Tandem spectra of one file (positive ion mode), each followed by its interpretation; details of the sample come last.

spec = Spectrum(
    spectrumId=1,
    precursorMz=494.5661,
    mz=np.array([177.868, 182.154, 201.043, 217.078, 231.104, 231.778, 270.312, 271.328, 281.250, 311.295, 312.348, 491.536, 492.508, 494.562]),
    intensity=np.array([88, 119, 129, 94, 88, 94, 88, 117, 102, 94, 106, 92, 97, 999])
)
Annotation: Best ion formula, uncertain: C34H72N+. This scan alone may not settle the call. RT = 691 s

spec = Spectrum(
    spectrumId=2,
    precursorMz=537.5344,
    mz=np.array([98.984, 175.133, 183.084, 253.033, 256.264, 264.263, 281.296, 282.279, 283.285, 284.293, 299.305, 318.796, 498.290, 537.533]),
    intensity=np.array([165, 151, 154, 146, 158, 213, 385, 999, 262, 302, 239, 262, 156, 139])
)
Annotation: Best ion formula, uncertain: C34H69N2O2+. RT = 606 s

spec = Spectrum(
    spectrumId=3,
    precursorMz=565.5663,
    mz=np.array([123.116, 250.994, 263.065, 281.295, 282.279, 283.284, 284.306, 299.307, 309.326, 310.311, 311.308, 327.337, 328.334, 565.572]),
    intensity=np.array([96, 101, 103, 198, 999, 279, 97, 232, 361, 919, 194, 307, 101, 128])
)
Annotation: Tentatively N-[2-(hexadecanoylamino)ethyl]octadecanamide, CCCCCCCCCCCCCCCCCC(=O)NCCNC(=O)CCCCCCCCCCCCCCC or a related isomer (C36H72N2O2, [M+H]+). Estimated probability 0.68. RT = 647 s.
Possible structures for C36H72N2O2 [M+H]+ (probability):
  N-[2-(hexadecanoylamino)ethyl]octadecanamide, CCCCCCCCCCCCCCCCCC(=O)NCCNC(=O)CCCCCCCCCCCCCCC 68%
  other 32%
Fragment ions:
  123.116: C9H15+
  281.295: C18H37N2+
  282.279: C18H36NO+
  299.307: C18H39N2O+
  309.326: C20H41N2+
  310.311: C20H40NO+
  311.308: C19H39N2O+
  327.337: C20H43N2O+
  565.572: precursor

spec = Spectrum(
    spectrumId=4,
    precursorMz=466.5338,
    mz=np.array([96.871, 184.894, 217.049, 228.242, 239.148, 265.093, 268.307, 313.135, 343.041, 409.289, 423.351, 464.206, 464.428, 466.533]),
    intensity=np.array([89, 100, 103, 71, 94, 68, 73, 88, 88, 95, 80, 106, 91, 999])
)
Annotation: Best ion formula, uncertain: C32H68N+. RT = 646 s

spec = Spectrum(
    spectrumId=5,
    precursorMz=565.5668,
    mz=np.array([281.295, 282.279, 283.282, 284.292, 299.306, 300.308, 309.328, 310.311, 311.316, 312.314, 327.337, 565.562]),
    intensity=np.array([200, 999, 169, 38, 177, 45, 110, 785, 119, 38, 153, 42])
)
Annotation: [M+H]+ of C36H72N2O2; probably N-[2-(hexadecanoylamino)ethyl]octadecanamide, CCCCCCCCCCCCCCCCCC(=O)NCCNC(=O)CCCCCCCCCCCCCCC or a near isomer. Estimated probability 0.72. RT = 615 s.
Possible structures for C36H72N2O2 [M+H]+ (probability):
  N-[2-(hexadecanoylamino)ethyl]octadecanamide, CCCCCCCCCCCCCCCCCC(=O)NCCNC(=O)CCCCCCCCCCCCCCC 72%
  other 28%
Fragment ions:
  281.295: C18H37N2+
  282.279: C18H36NO+
  299.306: C18H39N2O+
  309.328: C20H41N2+
  310.311: C20H40NO+
  327.337: C20H43N2O+
  565.562: precursor

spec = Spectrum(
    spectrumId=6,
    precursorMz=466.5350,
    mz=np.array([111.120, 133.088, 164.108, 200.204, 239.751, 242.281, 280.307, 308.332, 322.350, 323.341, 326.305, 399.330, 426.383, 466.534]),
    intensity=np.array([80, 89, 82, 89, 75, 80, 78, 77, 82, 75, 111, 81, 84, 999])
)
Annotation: Best ion formula, uncertain: C32H68N+. RT = 615 s

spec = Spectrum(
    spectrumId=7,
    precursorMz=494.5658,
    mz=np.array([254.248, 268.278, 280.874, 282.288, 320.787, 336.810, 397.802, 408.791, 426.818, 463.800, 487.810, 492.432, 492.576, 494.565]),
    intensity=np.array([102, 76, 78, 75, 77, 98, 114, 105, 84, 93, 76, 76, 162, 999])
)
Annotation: Best ion formula, uncertain: C34H72N+. This scan alone may not settle the call. RT = 658 s

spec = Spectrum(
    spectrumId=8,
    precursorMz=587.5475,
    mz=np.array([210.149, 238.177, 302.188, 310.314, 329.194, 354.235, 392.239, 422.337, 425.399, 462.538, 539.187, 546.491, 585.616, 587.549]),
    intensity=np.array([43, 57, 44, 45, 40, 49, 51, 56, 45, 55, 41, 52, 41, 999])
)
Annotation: The ion is C36H72N2NaO2+. This ion alone may not settle the call. RT = 614 s

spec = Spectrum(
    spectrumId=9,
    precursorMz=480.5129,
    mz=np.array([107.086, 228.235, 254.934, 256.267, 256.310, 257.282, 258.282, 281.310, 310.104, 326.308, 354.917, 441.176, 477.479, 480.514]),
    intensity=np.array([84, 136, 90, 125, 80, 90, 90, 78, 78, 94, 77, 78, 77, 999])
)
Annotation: Best ion formula, uncertain: C32H66NO+. This scan alone may not settle the call. RT = 628 s

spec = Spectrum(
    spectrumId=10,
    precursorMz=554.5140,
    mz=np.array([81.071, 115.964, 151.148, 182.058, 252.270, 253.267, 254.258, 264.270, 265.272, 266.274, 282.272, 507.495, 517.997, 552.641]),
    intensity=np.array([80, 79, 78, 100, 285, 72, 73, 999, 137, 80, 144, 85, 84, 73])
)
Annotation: Probably Cer 34:1;O3, C34H67NO4, as [M+H]+. Estimated probability 0.74. RT = 709 s.
Fragment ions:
  151.148: C11H19+
  252.270: C17H34N+
  264.270: C18H34N+

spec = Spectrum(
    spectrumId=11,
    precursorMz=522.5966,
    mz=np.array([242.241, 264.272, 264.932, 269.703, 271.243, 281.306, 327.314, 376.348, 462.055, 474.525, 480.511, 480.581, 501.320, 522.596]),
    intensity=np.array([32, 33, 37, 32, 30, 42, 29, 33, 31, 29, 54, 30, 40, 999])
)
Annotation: Best ion formula, uncertain: C36H76N+. RT = 654 s

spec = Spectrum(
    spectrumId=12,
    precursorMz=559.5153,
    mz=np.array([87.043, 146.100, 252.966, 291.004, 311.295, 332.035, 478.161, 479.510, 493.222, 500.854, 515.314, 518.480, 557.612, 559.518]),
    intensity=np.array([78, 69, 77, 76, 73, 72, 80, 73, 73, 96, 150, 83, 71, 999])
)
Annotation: Best ion formula, uncertain: C34H68N2NaO2+. This ion alone may not settle the call. RT = 657 s

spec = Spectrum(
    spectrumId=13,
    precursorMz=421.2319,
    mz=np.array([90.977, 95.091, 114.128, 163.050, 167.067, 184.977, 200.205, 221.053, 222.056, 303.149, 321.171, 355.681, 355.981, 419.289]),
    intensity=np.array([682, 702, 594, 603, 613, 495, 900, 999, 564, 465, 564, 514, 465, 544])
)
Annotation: Best ion formula, uncertain: C18H39NaO7P+. Much of the strong signal is not assigned to this ion. RT = 747 s

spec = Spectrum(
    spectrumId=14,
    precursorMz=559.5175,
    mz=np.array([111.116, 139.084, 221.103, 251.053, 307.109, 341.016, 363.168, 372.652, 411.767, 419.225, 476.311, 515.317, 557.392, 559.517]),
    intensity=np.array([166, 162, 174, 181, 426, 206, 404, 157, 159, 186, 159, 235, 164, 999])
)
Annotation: Best ion formula, uncertain: C34H68N2NaO2+. This ion alone may not settle the call. Much of the strong signal is not assigned to this ion. RT = 620 s

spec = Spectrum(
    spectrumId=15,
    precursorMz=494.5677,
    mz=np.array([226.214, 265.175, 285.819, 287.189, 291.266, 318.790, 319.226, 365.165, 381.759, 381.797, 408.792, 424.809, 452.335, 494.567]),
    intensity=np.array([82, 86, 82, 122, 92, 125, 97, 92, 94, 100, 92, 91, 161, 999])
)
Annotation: Best ion formula, uncertain: C34H72N+. This scan alone may not settle the call. RT = 628 s

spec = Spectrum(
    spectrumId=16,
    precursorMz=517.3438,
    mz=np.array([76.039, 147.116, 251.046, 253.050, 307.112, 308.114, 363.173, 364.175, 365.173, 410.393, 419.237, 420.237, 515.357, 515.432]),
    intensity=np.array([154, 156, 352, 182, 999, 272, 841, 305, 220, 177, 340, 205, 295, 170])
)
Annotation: The ion is C31H50O4P+. This scan alone may not settle the call. RT = 621 s

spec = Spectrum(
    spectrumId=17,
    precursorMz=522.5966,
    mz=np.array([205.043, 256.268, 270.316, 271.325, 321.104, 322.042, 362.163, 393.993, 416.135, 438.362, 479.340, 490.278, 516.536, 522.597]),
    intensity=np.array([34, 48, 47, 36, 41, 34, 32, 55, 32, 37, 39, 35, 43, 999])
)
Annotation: Best ion formula, uncertain: C36H76N+. RT = 685 s

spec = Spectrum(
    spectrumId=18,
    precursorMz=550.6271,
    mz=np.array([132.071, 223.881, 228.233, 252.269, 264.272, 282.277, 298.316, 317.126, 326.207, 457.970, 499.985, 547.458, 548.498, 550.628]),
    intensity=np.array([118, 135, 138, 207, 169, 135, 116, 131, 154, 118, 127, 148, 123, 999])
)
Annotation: Best ion formula, uncertain: C38H80N+. This scan alone may not settle the call. Much of the strong signal is not assigned to this ion. RT = 715 s

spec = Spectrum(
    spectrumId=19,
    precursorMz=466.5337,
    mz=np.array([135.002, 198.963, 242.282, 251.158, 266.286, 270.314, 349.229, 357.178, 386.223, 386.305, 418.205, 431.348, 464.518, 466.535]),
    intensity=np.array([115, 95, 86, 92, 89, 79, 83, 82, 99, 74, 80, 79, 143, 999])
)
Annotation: Best ion formula, uncertain: C32H68N+. RT = 677 s

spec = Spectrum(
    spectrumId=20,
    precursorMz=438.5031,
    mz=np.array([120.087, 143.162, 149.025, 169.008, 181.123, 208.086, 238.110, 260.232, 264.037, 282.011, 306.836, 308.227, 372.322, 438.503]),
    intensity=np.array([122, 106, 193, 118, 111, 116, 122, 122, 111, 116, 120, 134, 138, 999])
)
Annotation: Best ion formula, uncertain: C30H64N+. Much of the strong signal is not assigned to this ion. RT = 588 s

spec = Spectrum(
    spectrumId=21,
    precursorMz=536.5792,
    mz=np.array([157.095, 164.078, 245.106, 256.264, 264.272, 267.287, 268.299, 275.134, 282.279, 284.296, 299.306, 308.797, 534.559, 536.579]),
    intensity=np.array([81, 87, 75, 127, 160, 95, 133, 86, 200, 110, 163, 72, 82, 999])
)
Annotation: Best ion formula, uncertain: C36H74NO+. This scan alone may not settle the call. RT = 737 s

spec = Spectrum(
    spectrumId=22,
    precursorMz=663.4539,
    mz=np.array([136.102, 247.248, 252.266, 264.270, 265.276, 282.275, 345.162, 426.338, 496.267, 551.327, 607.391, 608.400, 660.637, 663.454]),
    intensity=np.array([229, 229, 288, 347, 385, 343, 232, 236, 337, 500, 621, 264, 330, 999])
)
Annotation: The ion is C42H64O4P+. This scan alone may not settle the call. Much of the strong signal is not assigned to this ion. RT = 601 s

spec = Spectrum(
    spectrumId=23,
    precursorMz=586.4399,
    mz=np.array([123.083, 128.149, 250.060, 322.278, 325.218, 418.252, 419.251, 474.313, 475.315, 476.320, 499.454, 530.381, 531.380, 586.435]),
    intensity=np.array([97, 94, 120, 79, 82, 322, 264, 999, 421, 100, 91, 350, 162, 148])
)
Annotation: C36H61NO3P+; most likely C36H60NO3P as [M+H]+. No structure assigned. This scan alone may not settle the call. Estimated probability 0.77. RT = 703 s.
Possible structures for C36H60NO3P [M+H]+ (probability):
  CCCCN(CCCC)P(=O)(Oc1ccc(C(C)(C)C)cc1C(C)(C)C)Oc1ccc(C(C)(C)C)cc1C(C)(C)C (in silico) 9%
  CC(C)(C)c1cc(C(C)(C)C)c(OP(N)(=O)Oc2c(C(C)(C)C)cc(C(C)(C)C)cc2C(C)(C)C)c(C(C)(C)C)c1 (in silico) 3%
  other 88%
Fragment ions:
  418.252: C24H37NO3P+
  474.313: C28H45NO3P+
  586.435: precursor

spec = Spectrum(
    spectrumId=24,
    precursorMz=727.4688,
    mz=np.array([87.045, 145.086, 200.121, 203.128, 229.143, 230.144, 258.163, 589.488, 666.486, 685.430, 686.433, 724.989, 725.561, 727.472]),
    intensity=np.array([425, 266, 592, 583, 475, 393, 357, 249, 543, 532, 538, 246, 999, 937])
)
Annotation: Low-mass fragments fit 87.045 C4H7O2+. Formula: undetermined. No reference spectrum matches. RT = 598 s

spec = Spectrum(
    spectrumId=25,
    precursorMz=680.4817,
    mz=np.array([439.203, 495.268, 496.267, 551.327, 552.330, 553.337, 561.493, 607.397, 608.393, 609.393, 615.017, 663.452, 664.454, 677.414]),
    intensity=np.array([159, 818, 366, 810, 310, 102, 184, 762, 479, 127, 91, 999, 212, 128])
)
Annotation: Likely Tris(2,4-di-tert-butylphenyl)phosphate, CC(C)(C)c1ccc(OP(=O)(Oc2ccc(C(C)(C)C)cc2C(C)(C)C)Oc2ccc(C(C)(C)C)cc2C(C)(C)C)c(C(C)(C)C)c1 (C42H63O4P, [M+NH4]+). Class: Organic phosphoric acids and derivatives. This scan alone may not settle the call. Estimated probability 0.75. RT = 768 s.
Possible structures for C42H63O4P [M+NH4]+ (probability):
  Tris(2,4-di-tert-butylphenyl)phosphate, CC(C)(C)c1ccc(OP(=O)(Oc2ccc(C(C)(C)C)cc2C(C)(C)C)Oc2ccc(C(C)(C)C)cc2C(C)(C)C)c(C(C)(C)C)c1 75%
  other 25%
Fragment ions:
  439.203: C26H32O4P+
  495.268: C30H40O4P+
  551.327: C34H48O4P+
  663.452: C42H64O4P+

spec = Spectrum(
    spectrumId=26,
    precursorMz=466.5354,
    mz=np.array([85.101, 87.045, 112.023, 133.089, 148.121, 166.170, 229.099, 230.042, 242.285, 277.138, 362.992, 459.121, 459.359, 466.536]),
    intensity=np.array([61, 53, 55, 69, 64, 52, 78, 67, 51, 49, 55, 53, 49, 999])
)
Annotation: Best ion formula, uncertain: C32H68N+. RT = 708 s

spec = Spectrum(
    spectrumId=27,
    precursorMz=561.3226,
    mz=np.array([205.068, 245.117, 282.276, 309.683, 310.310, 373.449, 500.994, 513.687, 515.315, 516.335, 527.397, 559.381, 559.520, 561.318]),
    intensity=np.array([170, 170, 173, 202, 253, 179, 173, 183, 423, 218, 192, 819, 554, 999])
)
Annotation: Mass differences fit CH2O2 to 515.315. Formula: undetermined. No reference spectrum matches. RT = 699 s

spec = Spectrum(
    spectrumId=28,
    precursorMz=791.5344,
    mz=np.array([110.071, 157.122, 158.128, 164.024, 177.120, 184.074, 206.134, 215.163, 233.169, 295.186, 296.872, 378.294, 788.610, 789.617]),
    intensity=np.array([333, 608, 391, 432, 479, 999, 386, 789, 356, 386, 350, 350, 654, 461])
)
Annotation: Best ion formula, uncertain: C45H77NO8P+. The selected precursor is its M+1 isotope peak. RT = 679 s

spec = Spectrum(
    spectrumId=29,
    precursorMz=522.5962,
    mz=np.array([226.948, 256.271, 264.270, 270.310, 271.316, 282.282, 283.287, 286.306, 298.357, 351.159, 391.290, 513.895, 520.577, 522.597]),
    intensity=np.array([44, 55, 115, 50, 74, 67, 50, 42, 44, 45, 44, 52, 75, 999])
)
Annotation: Best ion formula, uncertain: C36H76N+. RT = 749 s

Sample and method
Organism listed for the study: Homo sapiens
Mass spectrometer: maXis
Preparation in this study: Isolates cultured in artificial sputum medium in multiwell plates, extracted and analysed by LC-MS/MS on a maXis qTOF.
Material: culture
Medium: artificial sputum medium
Project: CF Strains ASM Media
Repository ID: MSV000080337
